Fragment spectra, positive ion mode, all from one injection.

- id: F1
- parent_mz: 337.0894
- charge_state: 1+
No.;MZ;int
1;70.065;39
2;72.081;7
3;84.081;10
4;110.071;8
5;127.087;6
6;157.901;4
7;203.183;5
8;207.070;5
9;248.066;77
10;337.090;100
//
By mass alone: 127.087 C6H11N2O+, 110.071 C5H8N3+, 84.081 C5H10N+, 72.081 C4H10N+, 70.065 C4H8N+. Often a marker: 70.065 (proline immonium); isomers are possible. Candidate ion formulas, none certain: C12H13N6O6+ (score 0.08, explains 80%). Elutes at 146 s.

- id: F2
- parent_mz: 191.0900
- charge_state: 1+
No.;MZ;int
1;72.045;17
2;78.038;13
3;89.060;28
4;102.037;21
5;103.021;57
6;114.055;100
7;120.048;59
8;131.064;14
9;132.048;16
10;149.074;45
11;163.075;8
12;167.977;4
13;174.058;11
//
By mass alone: 114.055 C5H8NO2+, 89.060 C4H9O2+, 72.045 C3H6NO+. Often a marker: 89.060 (polyethylene glycol unit); isomers are possible. Elutes at 148 s.

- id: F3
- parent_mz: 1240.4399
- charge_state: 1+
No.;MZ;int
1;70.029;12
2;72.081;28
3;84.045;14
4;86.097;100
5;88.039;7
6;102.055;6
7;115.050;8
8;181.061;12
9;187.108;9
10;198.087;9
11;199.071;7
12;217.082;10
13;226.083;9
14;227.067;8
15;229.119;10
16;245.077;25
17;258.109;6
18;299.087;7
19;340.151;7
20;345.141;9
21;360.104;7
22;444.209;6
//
By mass alone: 115.050 C4H7N2O2+, 102.055 C4H8NO2+, 88.039 C3H6NO2+, 86.097 C5H12N+, 84.045 C4H6NO+, 72.081 C4H10N+, 70.029 C3H4NO+. Often a marker: 86.097 (leucine or isoleucine immonium); isomers are possible. Elutes at 149 s.

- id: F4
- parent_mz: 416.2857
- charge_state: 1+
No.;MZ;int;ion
1;52.954;5;
2;53.052;6;
3;56.050;7;
4;57.896;5;
5;60.056;5;
6;70.066;100;
7;72.081;11;
8;82.938;7;
9;84.044;8;
10;84.081;12;
11;86.097;13;
12;89.060;39;C4H9O2+
13;89.922;6;
14;110.072;14;
15;129.102;7;
16;133.086;9;C6H13O3+
17;279.048;9;
//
Ion formula probably C18H42NO9+. A better scan would help confirm this. (p = 0.82). Elutes at 150 s.

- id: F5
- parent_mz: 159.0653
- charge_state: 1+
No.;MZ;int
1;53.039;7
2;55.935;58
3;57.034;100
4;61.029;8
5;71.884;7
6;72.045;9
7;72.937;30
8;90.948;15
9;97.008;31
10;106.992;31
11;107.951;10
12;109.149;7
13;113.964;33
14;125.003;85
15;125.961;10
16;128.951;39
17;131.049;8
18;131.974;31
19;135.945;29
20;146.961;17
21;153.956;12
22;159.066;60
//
Ion formula probably C7H11O4+. A better scan would help confirm this. Much of the strong signal is not assigned to this ion. Elutes at 151 s.

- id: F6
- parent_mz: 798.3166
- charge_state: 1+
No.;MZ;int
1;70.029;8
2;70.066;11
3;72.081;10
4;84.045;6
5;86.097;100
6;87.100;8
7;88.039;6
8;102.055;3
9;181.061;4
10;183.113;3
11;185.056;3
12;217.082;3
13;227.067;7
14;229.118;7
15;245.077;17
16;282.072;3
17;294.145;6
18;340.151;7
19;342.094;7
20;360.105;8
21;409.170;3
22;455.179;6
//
By mass alone: 88.039 C3H6NO2+, 86.097 C5H12N+, 84.045 C4H6NO+, 72.081 C4H10N+, 70.066 C4H8N+, 70.029 C3H4NO+. Often a marker: 86.097 (leucine or isoleucine immonium); isomers are possible. Elutes at 151 s.

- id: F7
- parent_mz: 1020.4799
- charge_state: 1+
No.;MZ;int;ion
1;55.958;7;
2;60.943;7;
3;70.065;100;C4H8N+
4;84.045;37;C4H6NO+
5;101.071;44;C4H9N2O+
6;136.076;30;C8H10NO+
7;147.076;12;C5H11N2O3+
8;210.960;7;
9;226.119;10;C10H16N3O3+
10;233.129;32;C13H17N2O2+
11;244.131;20;C11H14N7+
12;246.947;7;
13;261.123;12;C14H17N2O3+
14;293.081;9;
15;423.910;9;
16;492.494;10;
17;497.853;9;
18;857.171;10;
//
Ion formula probably C48H66N11O14+. (p = 0.56). Elutes at 151 s.

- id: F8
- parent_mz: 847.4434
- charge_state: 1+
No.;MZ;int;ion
1;70.065;100;C4H8N+
2;75.107;5;
3;84.045;8;C4H6NO+
4;101.071;5;C4H9N2O+
5;115.087;7;C5H11N2O+
6;126.055;50;C6H8NO2+
7;138.055;10;C7H8NO2+
8;140.071;6;C7H10NO2+
9;167.081;7;C8H11N2O2+
10;173.148;5;
11;187.144;10;C9H19N2O2+
12;195.076;7;C9H11N2O3+
13;201.078;5;C10H9N4O+
14;201.147;5;C7H17N6O+
15;204.087;12;C8H14NO5+
16;212.103;75;C9H14N3O3+
17;266.150;23;C13H20N3O3+
18;311.172;26;C14H23N4O4+
19;352.092;6;
20;373.904;6;
21;430.230;12;
22;625.693;6;
//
C36H63N8O15+; most likely C36H62N8O15 as [M+H]+. No structure assigned. (p = 0.70). Elutes at 153 s.

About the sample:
Source: Homo sapiens
Instrument: Q Exactive
Preparation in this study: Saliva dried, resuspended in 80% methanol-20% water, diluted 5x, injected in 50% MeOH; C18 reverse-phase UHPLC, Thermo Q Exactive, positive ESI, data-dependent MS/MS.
Sample: extract: 80% methanol; time: 12:00 h; material: saliva
Dataset: SEED - Saliva Dataset
